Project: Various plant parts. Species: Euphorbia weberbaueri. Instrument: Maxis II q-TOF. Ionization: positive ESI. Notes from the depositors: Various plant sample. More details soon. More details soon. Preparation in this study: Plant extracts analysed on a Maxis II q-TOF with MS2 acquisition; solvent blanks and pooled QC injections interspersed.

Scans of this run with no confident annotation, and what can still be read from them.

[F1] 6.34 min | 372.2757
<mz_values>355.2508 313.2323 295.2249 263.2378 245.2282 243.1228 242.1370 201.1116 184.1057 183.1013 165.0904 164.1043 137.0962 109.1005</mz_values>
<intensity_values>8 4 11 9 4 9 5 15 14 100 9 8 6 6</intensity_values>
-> Candidate ion formulas, none certain: C20H38NO5+ (77% of fragment height). If C20H38NO5+: fragment formulas: 355.2508 C20H35O5+, 295.2249 C18H31O3+, 263.2378 C18H31O+, 245.2282 C18H29+, 243.1228 C12H19O5+, 242.1370 C12H20NO4+, 201.1116 C10H17O4+, 183.1013 C10H15O3+, 165.0904 C10H13O2+, 137.0962 C9H13O+, 109.1005 C8H13+.

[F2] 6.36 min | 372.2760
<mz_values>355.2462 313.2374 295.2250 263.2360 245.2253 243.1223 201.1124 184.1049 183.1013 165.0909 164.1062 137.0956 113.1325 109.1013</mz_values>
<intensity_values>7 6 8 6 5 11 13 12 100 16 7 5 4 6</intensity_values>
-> Ion formula probably C20H38NO5+. Another ion of the same compound would help confirm this.
Peaks:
355.2462: C20H35O5+ (loss of NH3)
313.2374: C18H33O4+ (loss of C2H5NO)
295.2250: C18H31O3+ (loss of C2H7NO2)
263.2360: C18H31O+
245.2253: C18H29+
243.1223: C12H19O5+
201.1124: C10H17O4+
183.1013: C10H15O3+
165.0909: C10H13O2+
164.1062: C10H14NO+
137.0956: C9H13O+
113.1325: C8H17+
109.1013: C8H13+

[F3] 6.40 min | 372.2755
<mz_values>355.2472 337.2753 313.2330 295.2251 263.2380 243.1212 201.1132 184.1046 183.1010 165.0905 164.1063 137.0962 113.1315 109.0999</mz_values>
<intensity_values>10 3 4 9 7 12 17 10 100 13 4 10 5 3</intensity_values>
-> Candidate ion formulas, none certain: C20H38NO5+ (88% of fragment height). If right, neutral C20H34O5, [M+NH4]+. If C20H38NO5+: main product ions: 355.2472 C20H35O5+, 313.2330 C18H33O4+, 295.2251 C18H31O3+, 263.2380 C18H31O+, 243.1212 C12H19O5+, 201.1132 C10H17O4+, 183.1010 C10H15O3+, 165.0905 C10H13O2+, 137.0962 C9H13O+, 113.1315 C8H17+.
